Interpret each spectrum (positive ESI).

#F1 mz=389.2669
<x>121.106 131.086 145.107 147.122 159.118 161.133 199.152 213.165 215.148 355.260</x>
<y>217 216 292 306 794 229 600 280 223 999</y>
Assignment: Composition C24H37O4+; not identified further. It comes off at 4.7 min.

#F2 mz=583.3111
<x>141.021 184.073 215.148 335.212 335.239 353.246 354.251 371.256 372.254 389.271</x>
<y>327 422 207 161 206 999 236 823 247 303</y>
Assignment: No confident formula. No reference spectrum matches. It comes off at 4.1 min.

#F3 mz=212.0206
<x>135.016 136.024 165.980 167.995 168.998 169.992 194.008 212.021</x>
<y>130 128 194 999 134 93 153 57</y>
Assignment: Likely 2-(1,3-benzothiazol-2-ylsulfanyl)ethanol, OCCSc1nc2ccccc2s1 (C9H9NOS2, [M+H]+). Likely class: Benzothiazoles. Estimated probability 0.73. It comes off at 4.1 min.
Chance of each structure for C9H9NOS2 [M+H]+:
2-(1,3-benzothiazol-2-ylsulfanyl)ethanol, OCCSc1nc2ccccc2s1, p=73%
1-(1,3-benzothiazol-2-ylsulfanyl)ethanol, CC(O)Sc1nc2ccccc2s1, p=3%
2-(2,1-benzothiazol-3-ylsulfanyl)ethanol, OCCSc1snc2ccccc12, p=3%
other, p=21%
Annotated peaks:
212.021 precursor
194.008 C9H8NS2+ loss of H2O
167.995 C7H6NS2+ loss of C2H4O
165.980 C7H4NS2+ loss of C2H6O

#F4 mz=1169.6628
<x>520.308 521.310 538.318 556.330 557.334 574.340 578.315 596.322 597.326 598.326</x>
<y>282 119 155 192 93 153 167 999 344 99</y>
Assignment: Composition C58H102N2NaO16S2+; not identified further. Another ion of the same compound would help confirm this. Much of the strong signal is not assigned to this ion. It comes off at 4.5 min.

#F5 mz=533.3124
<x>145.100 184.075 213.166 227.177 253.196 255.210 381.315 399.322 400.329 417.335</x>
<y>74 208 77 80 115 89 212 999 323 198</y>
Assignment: Composition C27H49O8S+; not identified further. Much of the strong signal is not assigned to this ion. It comes off at 4.8 min.

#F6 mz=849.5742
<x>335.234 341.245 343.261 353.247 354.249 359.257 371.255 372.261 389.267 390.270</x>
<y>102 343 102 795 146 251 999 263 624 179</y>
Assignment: Composition C48H81O12+; not identified further. Likely class: Steroids and steroid derivatives. Estimated probability 1.00. It comes off at 3.7 min.
Chance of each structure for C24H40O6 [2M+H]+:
CC(CCC(=O)O)C1CCC2C3C(O)C(O)C4CC(O)CCC4(C)C3CC(O)C12C, p=19%
2b-Hydroxycholate, CC(CCC(=O)O)C1CCC2C3C(O)CC4CC(O)C(O)CC4(C)C3CC(O)C12C, p=3%
other, p=78%
Annotated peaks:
389.267 C24H37O4+
359.257 C23H35O3+
353.247 C24H33O2+
343.261 C23H35O2+
341.245 C23H33O2+

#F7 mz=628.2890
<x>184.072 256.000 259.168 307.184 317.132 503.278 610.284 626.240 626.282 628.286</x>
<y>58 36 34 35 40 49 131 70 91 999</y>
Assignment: Neutral losses: H2O to 610.284. No confident formula. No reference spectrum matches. It comes off at 3.8 min.

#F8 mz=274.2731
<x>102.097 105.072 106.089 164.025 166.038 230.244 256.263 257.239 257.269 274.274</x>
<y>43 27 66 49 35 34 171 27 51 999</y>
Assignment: Ion formula probably C16H36NO2+. It comes off at 4.7 min.

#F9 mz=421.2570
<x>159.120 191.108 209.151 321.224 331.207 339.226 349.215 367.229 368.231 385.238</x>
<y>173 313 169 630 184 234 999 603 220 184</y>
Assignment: Likely formula C24H36O6 ([M+H]+, ion C24H37O6+). Likely class: Steroids and steroid derivatives. Estimated probability 0.77. It comes off at 4.7 min.
Annotated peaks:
385.238 C24H33O4+ loss of 2 H2O
367.229 C24H31O3+ loss of 3 H2O
349.215 C24H29O2+ loss of H8O4
331.207 C24H27O+ loss of H10O5
321.224 C23H29O+ loss of CH8O5
191.108 C12H15O2+

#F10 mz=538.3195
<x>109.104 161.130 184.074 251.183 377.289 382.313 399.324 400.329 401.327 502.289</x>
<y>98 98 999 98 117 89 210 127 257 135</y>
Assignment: Candidate ion formulas, none certain: C29H48NO6S+ (82% of fragment height). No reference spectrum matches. It comes off at 4.8 min.

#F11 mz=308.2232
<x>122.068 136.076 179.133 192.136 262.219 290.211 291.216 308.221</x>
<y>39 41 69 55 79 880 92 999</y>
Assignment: Likely formula C18H29NO3 ([M+H]+, ion C18H30NO3+). A better scan would help confirm this. Estimated probability 0.91. It comes off at 4.0 min.
Annotated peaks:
308.221 precursor
290.211 C18H28NO2+ loss of H2O
262.219 C17H28NO+ loss of CH2O2
136.076 C8H10NO+ loss of C10H20O2

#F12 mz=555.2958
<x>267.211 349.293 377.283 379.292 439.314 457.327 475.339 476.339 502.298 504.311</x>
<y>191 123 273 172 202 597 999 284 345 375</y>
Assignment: Likely formula C27H48O8S ([M+Na]+, ion C27H48NaO8S+). Likely class: Steroids and steroid derivatives. Estimated probability 0.82. It comes off at 4.9 min.
Annotated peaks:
475.339 C27H48NaO5+ loss of SO3
457.327 C27H46NaO4+ loss of H2O4S
379.292 C20H43O4S+ loss of C7H5NaO4

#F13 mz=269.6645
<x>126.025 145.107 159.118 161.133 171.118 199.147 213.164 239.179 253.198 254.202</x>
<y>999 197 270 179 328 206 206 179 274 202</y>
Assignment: No confident formula. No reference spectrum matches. It comes off at 4.6 min.

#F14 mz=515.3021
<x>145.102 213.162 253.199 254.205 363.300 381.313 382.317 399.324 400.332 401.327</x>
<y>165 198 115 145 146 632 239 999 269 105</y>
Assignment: Composition C27H47O7S+; not identified further. Much of the strong signal is not assigned to this ion. It comes off at 4.9 min.

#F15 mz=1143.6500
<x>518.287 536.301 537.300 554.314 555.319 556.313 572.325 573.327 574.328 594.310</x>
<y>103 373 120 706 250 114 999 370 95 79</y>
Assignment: Ion formula probably C58H99N2O16S2+. Another ion of the same compound would help confirm this. Much of the strong signal is not assigned to this ion. It comes off at 4.3 min.

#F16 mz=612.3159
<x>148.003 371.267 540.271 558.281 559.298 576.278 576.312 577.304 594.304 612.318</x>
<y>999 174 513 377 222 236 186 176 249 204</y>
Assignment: Likely formula C29H51NO9S ([M+Na]+, ion C29H51NNaO9S+). Likely class: Steroids and steroid derivatives. Estimated probability 0.73. It comes off at 3.8 min.
Annotated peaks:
612.318 precursor
594.304 C29H49NNaO8S+ loss of H2O
559.298 C28H47O9S+ loss of CH4NNa

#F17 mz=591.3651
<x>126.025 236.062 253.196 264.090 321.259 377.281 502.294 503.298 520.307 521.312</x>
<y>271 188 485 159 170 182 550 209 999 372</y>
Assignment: Tentatively CC(CCC(O)C(C)C(=O)NCCS(=O)(=O)O)C1CCC2C3C(O)CC4CC(O)CCC4(C)C3CC(O)C12C (C29H51NO8S, [M+NH4]+). Likely class: Steroids and steroid derivatives. Estimated probability 0.58. It comes off at 4.5 min.
Chance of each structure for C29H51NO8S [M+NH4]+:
CC(CCC(O)C(C)C(=O)NCCS(=O)(=O)O)C1CCC2C3C(O)CC4CC(O)CCC4(C)C3CC(O)C12C, p=58%
other, p=42%
Annotated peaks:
264.090 C10H18NO5S+
253.196 C19H25+

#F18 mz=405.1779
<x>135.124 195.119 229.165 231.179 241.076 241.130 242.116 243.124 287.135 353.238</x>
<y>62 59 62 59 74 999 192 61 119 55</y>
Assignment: Ion formula probably C22H26N2NaO4+. A better scan would help confirm this. Estimated probability 0.87. It comes off at 4.2 min.
Annotated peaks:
287.135 C14H20N2NaO3+ loss of C8H6O
241.130 C13H18N2NaO+ loss of C9H8O3
241.076 C15H10N2Na+ loss of C7H16O4

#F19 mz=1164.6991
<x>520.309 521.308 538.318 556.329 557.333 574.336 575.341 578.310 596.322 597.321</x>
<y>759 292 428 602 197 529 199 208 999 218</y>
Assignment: Composition C58H106N3O16S2+; not identified further. Another ion of the same compound would help confirm this. Much of the strong signal is not assigned to this ion. It comes off at 4.6 min.

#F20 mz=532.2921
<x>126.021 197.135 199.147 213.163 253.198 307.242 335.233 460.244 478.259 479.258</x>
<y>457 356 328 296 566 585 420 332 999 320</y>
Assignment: Likely formula C26H45NO8S ([M+H]+, ion C26H46NO8S+). Likely class: Steroids and steroid derivatives. Estimated probability 0.88. It comes off at 4.0 min.
Chance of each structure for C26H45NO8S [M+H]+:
CC(CC(O)C(=O)NCCS(=O)(=O)O)C1CCC2C3C(O)CC4CC(O)CCC4(C)C3CC(O)C12C, p=45%
CC(CC(O)C(=O)NCCS(=O)(=O)O)C1CC(O)C2C3C(O)CC4CC(O)CCC4(C)C3CCC12C, p=7%
other, p=48%
Annotated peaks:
307.242 C23H31+
213.163 C16H21+
199.147 C15H19+
126.021 C2H8NO3S+

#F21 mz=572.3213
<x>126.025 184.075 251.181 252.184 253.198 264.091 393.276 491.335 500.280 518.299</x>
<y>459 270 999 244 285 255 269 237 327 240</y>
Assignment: Likely formula C29H49NO8S ([M+H]+, ion C29H50NO8S+). Likely class: Steroids and steroid derivatives. A better scan would help confirm this. Estimated probability 0.72. It comes off at 4.1 min.
Annotated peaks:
518.299 C29H44NO5S+ loss of 3 H2O
491.335 C29H47O6+ loss of H3NO2S
264.091 C10H18NO5S+
253.198 C16H29S+
184.075 C12H10NO+

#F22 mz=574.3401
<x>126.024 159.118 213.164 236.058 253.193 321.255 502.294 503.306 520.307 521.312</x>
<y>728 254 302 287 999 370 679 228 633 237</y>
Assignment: Composition C29H52NO8S+; not identified further. Likely class: Steroids and steroid derivatives. Estimated probability 1.00. It comes off at 4.1 min.
Annotated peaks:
503.306 C26H47O7S+ loss of C3H5NO
213.164 C16H21+
159.118 C12H15+

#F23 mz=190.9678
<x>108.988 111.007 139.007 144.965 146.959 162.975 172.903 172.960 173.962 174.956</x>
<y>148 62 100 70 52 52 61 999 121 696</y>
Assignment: Likely inorganic or metal-containing ion. Estimated probability 0.80. It comes off at 4.2 min.

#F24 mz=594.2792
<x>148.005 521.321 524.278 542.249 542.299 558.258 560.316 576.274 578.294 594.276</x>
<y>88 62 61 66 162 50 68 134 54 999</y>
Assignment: Neutral losses: H2O to 576.274, 2 H2O to 558.258. No confident formula. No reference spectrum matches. It comes off at 4.8 min.

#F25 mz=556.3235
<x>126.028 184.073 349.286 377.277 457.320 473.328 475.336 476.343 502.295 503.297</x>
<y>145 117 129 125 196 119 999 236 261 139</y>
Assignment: Ion formula probably C29H50NO7S+. A better scan would help confirm this. It comes off at 4.8 min.

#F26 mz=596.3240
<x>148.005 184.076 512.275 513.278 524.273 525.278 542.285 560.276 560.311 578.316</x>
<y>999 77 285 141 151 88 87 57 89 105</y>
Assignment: Ion formula probably C29H51NNaO8S+. Likely class: Steroids and steroid derivatives. Estimated probability 0.52. It comes off at 3.9 min.
Annotated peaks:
578.316 C29H49NNaO7S+ loss of H2O

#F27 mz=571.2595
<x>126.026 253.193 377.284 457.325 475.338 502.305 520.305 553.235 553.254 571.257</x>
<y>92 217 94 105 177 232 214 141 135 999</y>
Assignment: Neutral losses: H2O to 553.254. No confident formula. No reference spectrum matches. It comes off at 4.9 min.

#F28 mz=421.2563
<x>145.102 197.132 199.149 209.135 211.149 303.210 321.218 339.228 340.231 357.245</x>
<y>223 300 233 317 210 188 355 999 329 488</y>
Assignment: Likely formula C24H36O6 ([M+H]+, ion C24H37O6+). Much of the strong signal is not assigned to this ion. It comes off at 3.7 min.

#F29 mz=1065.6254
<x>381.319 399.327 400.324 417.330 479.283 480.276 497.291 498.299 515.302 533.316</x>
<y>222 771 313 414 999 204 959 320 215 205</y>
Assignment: Composition C54H97O16S2+; not identified further. A better scan would help confirm this. Estimated probability 0.94. It comes off at 4.9 min.
Chance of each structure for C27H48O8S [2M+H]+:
5b-Cyprinol sulfate, CC(CCCC(CO)COS(=O)(=O)O)C1CCC2C3C(O)CC4CC(O)CCC4(C)C3CC(O)C12C, p=20%
CC(CCCC(CO)COS(=O)(=O)O)C1CCC2C3C(O)CC4CC(O)CCC4(C)C3C(O)CC12C, p=5%
CC(CCCC(C)(O)COS(=O)(=O)O)C1CCC2C3C(O)CC4CC(O)CCC4(C)C3CC(O)C12C, p=3%
other, p=72%

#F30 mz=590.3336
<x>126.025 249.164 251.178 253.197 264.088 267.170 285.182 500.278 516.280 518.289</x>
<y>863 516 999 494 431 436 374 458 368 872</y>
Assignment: Ion formula probably C29H52NO9S+. Another ion of the same compound would help confirm this. Estimated probability 0.52. It comes off at 4.1 min.
Annotated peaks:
251.178 C19H23+
249.164 C19H21+

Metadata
Source given for the study: animalia
MS platform: maXis
Preparation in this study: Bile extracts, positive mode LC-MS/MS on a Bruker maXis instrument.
Material: bile
Method: positive mode LC-MS/MS, maXis
Study: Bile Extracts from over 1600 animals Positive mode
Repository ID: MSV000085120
